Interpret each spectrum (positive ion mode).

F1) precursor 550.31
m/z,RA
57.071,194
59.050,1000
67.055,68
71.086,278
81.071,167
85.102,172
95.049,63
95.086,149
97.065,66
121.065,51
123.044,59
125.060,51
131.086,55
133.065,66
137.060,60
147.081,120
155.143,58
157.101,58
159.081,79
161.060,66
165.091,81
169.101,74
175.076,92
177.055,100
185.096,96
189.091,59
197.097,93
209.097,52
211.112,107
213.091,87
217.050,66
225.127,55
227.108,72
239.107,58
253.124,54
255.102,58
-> Tentative composition C30H45O9+. What was isolated is the M+1 isotope of that ion. Confidence 0.87. Retention time: 6.8 min.

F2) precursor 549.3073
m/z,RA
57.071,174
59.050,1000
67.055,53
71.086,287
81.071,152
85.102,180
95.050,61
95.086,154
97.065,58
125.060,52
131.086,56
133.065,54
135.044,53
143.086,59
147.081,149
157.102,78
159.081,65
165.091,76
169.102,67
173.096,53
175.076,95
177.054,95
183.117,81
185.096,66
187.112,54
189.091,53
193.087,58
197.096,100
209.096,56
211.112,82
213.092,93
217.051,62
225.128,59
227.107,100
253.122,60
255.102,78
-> Small ions: 169.102 C13H13+, 165.091 C10H13O2+, 157.102 C12H13+, 143.086 C11H11+, 131.086 C10H11+, 125.060 C7H9O2+, 97.065 C6H9O+, 95.086 C7H11+, 95.050 C6H7O+, 85.102 C6H13+. No formula scored well. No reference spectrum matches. Retention time: 6.8 min.

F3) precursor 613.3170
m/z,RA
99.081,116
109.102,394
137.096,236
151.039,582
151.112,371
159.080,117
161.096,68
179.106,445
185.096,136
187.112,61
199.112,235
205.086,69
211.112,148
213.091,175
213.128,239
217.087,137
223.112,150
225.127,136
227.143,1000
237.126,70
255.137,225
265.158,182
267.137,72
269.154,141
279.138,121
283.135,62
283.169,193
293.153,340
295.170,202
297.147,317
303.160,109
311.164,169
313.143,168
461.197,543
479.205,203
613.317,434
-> Small ions: 151.112 C10H15O+, 137.096 C9H13O+, 109.102 C8H13+, 99.081 C6H11O+. No formula scored well. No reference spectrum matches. Retention time: 6.7 min.

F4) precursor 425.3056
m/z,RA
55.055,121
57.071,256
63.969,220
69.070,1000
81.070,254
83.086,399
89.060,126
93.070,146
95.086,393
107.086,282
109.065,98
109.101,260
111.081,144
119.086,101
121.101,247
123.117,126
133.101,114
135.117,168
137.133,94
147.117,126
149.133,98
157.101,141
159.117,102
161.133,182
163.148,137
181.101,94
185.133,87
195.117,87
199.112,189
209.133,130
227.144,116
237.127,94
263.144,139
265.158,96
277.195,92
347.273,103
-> Small ions: 163.148 C12H19+, 161.133 C12H17+, 157.101 C12H13+, 149.133 C11H17+, 147.117 C11H15+, 137.133 C10H17+, 135.117 C10H15+, 123.117 C9H15+, 119.086 C9H11+, 111.081 C7H11O+, 109.101 C8H13+, 109.065 C7H9O+, 107.086 C8H11+, 95.086 C7H11+, 93.070 C7H9+, 89.060 C4H9O2+, 83.086 C6H11+, 81.070 C6H9+, 69.070 C5H9+, 55.055 C4H7+. No formula scored well. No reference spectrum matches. Retention time: 6.8 min.

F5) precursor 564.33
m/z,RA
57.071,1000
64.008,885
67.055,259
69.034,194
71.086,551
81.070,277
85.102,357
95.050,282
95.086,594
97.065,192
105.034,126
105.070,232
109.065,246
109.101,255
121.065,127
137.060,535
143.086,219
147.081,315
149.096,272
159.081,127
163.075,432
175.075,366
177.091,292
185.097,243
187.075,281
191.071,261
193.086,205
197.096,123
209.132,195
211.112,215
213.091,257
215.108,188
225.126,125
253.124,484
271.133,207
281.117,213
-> Small ions: 149.096 C10H13O+, 143.086 C11H11+, 137.060 C8H9O2+, 121.065 C8H9O+, 109.101 C8H13+, 109.065 C7H9O+, 105.070 C8H9+, 97.065 C6H9O+, 95.086 C7H11+, 95.050 C6H7O+, 85.102 C6H13+, 81.070 C6H9+, 67.055 C5H7+. No formula scored well. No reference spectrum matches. Retention time: 7.0 min.

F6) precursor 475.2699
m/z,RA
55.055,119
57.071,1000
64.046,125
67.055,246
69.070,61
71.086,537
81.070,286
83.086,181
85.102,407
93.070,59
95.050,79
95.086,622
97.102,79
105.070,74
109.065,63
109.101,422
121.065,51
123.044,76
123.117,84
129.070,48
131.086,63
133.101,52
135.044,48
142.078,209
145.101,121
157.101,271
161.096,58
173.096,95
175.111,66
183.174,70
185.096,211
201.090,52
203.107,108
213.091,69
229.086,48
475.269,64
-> Small ions: 157.101 C12H13+, 131.086 C10H11+, 123.117 C9H15+, 123.044 C7H7O2+, 121.065 C8H9O+, 109.101 C8H13+, 109.065 C7H9O+, 105.070 C8H9+, 97.102 C7H13+, 95.086 C7H11+, 95.050 C6H7O+, 93.070 C7H9+, 85.102 C6H13+, 83.086 C6H11+, 81.070 C6H9+, 71.086 C5H11+, 69.070 C5H9+, 67.055 C5H7+. No formula scored well. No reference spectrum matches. Retention time: 6.9 min.

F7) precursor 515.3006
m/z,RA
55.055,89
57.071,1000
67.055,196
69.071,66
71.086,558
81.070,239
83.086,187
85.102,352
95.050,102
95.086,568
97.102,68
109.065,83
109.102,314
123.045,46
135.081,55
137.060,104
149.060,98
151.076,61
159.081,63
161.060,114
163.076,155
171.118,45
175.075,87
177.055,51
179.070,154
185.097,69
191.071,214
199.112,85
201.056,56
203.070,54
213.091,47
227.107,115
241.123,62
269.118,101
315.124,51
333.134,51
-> Small ions: 151.076 C9H11O2+, 137.060 C8H9O2+, 135.081 C9H11O+, 109.102 C8H13+, 109.065 C7H9O+, 97.102 C7H13+, 95.086 C7H11+, 95.050 C6H7O+, 85.102 C6H13+, 83.086 C6H11+, 81.070 C6H9+. No formula scored well. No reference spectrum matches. Retention time: 6.8 min.

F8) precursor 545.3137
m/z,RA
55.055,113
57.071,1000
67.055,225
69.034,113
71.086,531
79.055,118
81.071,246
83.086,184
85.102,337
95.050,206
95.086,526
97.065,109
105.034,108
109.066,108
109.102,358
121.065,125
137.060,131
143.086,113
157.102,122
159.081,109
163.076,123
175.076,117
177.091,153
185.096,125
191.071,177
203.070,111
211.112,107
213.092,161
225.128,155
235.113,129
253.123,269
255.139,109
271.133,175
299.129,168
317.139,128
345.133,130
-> Small ions: 157.102 C12H13+, 143.086 C11H11+, 137.060 C8H9O2+, 121.065 C8H9O+, 109.102 C8H13+, 97.065 C6H9O+, 79.055 C6H7+. No formula scored well. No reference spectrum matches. Retention time: 7.0 min.

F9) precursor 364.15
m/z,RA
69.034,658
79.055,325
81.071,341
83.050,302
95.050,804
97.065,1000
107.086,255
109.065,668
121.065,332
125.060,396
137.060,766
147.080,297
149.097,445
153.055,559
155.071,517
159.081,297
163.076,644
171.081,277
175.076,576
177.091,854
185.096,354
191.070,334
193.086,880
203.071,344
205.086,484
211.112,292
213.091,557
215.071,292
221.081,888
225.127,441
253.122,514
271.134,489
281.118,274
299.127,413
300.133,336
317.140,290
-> Small ions: 155.071 C8H11O3+, 153.055 C8H9O3+, 149.097 C10H13O+, 137.060 C8H9O2+, 125.060 C7H9O2+, 121.065 C8H9O+, 109.065 C7H9O+, 97.065 C6H9O+, 95.050 C6H7O+, 83.050 C5H7O+. No formula scored well. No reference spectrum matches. Retention time: 7.0 min.

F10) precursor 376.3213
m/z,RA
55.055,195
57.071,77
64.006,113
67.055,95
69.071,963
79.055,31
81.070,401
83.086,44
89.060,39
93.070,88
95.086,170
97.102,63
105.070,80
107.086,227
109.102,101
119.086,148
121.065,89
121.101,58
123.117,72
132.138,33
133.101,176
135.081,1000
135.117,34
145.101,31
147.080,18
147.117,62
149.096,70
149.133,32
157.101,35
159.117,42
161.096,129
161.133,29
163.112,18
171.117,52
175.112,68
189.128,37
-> Small ions: 171.117 C13H15+, 149.096 C10H13O+, 147.117 C11H15+, 135.081 C9H11O+, 123.117 C9H15+, 121.065 C8H9O+, 119.086 C9H11+, 109.102 C8H13+, 107.086 C8H11+, 105.070 C8H9+, 97.102 C7H13+, 95.086 C7H11+, 93.070 C7H9+, 81.070 C6H9+, 69.071 C5H9+. No formula scored well. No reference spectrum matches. Retention time: 7.0 min.

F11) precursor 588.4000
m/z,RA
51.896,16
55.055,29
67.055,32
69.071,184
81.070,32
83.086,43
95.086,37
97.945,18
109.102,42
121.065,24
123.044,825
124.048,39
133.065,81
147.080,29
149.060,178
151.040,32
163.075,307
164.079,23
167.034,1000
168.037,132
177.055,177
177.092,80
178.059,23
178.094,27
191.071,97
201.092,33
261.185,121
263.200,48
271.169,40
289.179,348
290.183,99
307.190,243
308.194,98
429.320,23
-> Tentative composition C35H55O7+. What was isolated is the M+1 isotope of that ion. Confidence 0.61. Retention time: 6.8 min.

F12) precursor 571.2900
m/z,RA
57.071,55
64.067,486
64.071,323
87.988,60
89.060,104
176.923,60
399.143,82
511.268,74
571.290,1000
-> Small ions: 89.060 C4H9O2+. Commonly read as 89.060 (polyethylene glycol unit), though other structures fit. No formula scored well. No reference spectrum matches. Retention time: 6.8 min.

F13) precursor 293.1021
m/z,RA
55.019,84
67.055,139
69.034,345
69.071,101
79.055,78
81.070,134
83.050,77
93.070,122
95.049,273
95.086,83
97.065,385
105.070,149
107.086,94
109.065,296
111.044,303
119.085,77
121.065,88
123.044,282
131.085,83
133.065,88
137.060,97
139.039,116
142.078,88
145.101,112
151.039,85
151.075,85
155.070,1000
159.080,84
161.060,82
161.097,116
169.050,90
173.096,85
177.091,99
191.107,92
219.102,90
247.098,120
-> Small ions: 169.050 C8H9O4+, 155.070 C8H11O3+, 139.039 C7H7O3+, 131.085 C10H11+, 123.044 C7H7O2+, 121.065 C8H9O+, 119.085 C9H11+, 111.044 C6H7O2+, 109.065 C7H9O+, 107.086 C8H11+, 105.070 C8H9+, 95.086 C7H11+, 95.049 C6H7O+, 93.070 C7H9+, 81.070 C6H9+, 69.034 C4H5O+, 67.055 C5H7+. No formula scored well. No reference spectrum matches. Retention time: 6.7 min.

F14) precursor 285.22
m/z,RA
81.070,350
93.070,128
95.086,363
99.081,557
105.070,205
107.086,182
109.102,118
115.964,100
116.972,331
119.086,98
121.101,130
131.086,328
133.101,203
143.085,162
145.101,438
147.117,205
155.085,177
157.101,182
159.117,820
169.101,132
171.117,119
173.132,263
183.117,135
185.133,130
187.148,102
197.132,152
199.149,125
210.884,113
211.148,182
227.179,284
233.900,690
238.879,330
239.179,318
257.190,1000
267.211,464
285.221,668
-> Small ions: 173.132 C13H17+, 171.117 C13H15+, 169.101 C13H13+, 157.101 C12H13+, 155.085 C12H11+, 147.117 C11H15+, 143.085 C11H11+, 131.086 C10H11+, 119.086 C9H11+, 109.102 C8H13+, 107.086 C8H11+, 105.070 C8H9+, 99.081 C6H11O+, 95.086 C7H11+, 93.070 C7H9+, 81.070 C6H9+. No formula scored well. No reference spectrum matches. Retention time: 6.7 min.

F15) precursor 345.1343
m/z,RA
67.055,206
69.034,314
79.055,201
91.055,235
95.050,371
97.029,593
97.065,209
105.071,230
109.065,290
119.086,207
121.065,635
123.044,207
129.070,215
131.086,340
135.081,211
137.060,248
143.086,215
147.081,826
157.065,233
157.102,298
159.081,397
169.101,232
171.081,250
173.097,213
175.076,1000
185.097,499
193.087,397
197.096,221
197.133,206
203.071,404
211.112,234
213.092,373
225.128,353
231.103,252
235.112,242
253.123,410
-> Small ions: 169.101 C13H13+, 157.102 C12H13+, 143.086 C11H11+, 137.060 C8H9O2+, 135.081 C9H11O+, 131.086 C10H11+, 129.070 C10H9+, 123.044 C7H7O2+, 121.065 C8H9O+, 119.086 C9H11+, 109.065 C7H9O+, 97.065 C6H9O+, 97.029 C5H5O2+, 95.050 C6H7O+, 91.055 C7H7+. Commonly read as 91.055 (benzyl or tropylium), though other structures fit. No formula scored well. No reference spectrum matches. Retention time: 6.8 min.

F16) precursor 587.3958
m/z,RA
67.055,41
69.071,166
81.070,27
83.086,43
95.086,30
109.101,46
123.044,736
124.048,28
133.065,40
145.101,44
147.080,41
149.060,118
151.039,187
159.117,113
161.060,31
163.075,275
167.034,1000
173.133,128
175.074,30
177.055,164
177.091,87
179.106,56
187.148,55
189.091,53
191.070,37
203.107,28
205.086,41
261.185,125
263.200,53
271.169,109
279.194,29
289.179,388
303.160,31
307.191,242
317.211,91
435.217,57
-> Small ions: 173.133 C13H17+, 123.044 C7H7O2+. No formula scored well. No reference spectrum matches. Retention time: 6.7 min.

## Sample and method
Organism or sample type: Euphorbiaceae
Acquired on: Q-Exactive Plus
Preparation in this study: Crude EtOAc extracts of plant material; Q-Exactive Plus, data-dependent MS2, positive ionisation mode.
Setting: New Caledonia
Material: plant crude extract
Extract: ethyl acetate
Method: Q-Exactive Plus, ddMS2, positive mode
Study: New Caledonian Euphorbiaceae part1
